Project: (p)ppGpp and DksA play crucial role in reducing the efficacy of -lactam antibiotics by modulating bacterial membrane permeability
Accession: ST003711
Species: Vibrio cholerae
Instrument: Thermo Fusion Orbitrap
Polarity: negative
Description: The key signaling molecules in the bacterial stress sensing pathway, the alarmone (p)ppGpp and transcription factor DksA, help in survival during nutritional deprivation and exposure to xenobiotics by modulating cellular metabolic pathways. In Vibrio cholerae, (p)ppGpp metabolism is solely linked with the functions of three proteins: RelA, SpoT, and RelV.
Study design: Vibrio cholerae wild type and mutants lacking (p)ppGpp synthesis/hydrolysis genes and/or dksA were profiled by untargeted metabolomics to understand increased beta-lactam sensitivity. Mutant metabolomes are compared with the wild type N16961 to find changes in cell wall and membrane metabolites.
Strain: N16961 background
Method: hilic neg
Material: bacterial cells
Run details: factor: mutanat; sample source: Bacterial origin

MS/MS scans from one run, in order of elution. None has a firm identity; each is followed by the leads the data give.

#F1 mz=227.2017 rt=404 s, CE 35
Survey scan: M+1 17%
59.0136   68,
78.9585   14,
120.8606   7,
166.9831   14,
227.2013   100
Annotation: C14H27O2-; most likely C14H28O2 as [M-H]-. No structure assigned. Confidence 0.82.
Possible structures for C14H28O2 [M-H]- (probability): Dodecyl acetate, CCCCCCCCCCCCOC(C)=O (25%); dodecan-6-yl acetate, CCCCCCC(CCCCC)OC(C)=O (3%); none of these (72%)

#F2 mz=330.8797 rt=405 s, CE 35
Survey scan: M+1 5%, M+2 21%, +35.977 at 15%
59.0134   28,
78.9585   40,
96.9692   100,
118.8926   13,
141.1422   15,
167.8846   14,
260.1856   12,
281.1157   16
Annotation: Reads as inorganic or metal-containing ion. Confidence 0.80.

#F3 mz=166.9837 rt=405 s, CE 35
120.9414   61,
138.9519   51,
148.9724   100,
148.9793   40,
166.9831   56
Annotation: Reads as inorganic or metal-containing ion. Confidence 0.65.

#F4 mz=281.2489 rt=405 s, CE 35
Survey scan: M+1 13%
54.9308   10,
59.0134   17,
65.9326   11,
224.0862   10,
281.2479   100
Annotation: Tentative composition C18H33O2-. A better scan would help confirm this.

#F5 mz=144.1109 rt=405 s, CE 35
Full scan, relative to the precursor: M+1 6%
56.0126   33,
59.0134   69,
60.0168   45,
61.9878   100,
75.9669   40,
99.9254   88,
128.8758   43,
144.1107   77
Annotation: The ion is C8H15O2-. The selected precursor is its M+1 isotope peak.

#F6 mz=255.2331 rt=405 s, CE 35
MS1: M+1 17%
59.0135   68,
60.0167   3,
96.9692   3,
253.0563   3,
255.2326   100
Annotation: C16H31O2-; most likely C16H32O2 as [M-H]-. No structure assigned. Confidence 0.75.
Possible structures for C16H32O2 [M-H]- (probability): tetradecan-2-yl acetate, CCCCCCCCCCCCC(C)OC(C)=O (6%); Tetradecyl acetate, CCCCCCCCCCCCCCOC(C)=O (5%); tetradecan-6-yl acetate, CCCCCCCCC(CCCCC)OC(C)=O (4%); tetradecan-7-yl acetate, CCCCCCCC(CCCCCC)OC(C)=O (4%); none of these (81%)

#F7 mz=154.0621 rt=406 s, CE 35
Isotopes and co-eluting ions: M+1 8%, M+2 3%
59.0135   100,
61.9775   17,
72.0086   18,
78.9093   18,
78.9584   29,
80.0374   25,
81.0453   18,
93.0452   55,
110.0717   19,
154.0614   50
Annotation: Losses from the precursor: CO2 to 110.0717. [M-H]- of C6H9N3O2, probably histidine, NC(Cc1c[nH]cn1)C(=O)O. Likely class: Carboxylic acids and derivatives. Confidence 0.86.
Possible structures for C6H9N3O2 [M-H]- (probability): histidine, NC(Cc1c[nH]cn1)C(=O)O (86%); none of these (14%)

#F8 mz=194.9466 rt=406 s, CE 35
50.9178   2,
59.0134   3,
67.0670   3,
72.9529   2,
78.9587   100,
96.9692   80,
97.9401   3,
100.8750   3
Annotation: Losses from the precursor: H3PO4 to 96.9692. Reads as salt cluster ion (C2H5O6PK-). Confidence 0.93.

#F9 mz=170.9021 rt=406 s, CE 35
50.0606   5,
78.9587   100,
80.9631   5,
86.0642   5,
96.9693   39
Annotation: Reads as inorganic or metal-containing ion. Confidence 0.65. The spectrum may be mixed.

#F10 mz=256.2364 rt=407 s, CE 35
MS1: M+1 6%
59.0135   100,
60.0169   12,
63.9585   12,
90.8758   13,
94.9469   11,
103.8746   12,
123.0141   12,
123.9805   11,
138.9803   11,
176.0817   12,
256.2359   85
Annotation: The ion is C16H31O2-. The selected precursor is its M+1 isotope peak.

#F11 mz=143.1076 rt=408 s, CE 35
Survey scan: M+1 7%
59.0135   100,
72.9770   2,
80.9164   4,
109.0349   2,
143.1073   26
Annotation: C8H15O2-; most likely C8H16O2 as [M-H]-. No structure assigned. Confidence 0.73.
Possible structures for C8H16O2 [M-H]- (probability): Hexyl acetate, CCCCCCOC(C)=O (25%); none of these (75%)

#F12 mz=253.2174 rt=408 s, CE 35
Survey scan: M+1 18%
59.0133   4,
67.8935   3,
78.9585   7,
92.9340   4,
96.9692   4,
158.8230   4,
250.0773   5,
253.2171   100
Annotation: Tentative composition C16H29O2-.

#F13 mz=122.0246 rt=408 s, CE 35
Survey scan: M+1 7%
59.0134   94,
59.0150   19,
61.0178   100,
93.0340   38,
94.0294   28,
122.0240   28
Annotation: Losses from the precursor: CO to 94.0294. Tentative composition C6H4NO2-.

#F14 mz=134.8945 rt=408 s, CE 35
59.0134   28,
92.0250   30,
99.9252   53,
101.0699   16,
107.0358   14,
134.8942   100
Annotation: Reads as inorganic or metal-containing ion. A better scan would help confirm this. Confidence 0.78. The spectrum may be mixed.

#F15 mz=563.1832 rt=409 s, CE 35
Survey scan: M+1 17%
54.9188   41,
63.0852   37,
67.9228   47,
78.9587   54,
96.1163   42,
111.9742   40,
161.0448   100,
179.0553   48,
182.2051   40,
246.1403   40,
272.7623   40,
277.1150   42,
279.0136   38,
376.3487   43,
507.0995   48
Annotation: Tentative composition C20H35O18-. Some main peaks are unassigned, so the spectrum may be mixed.
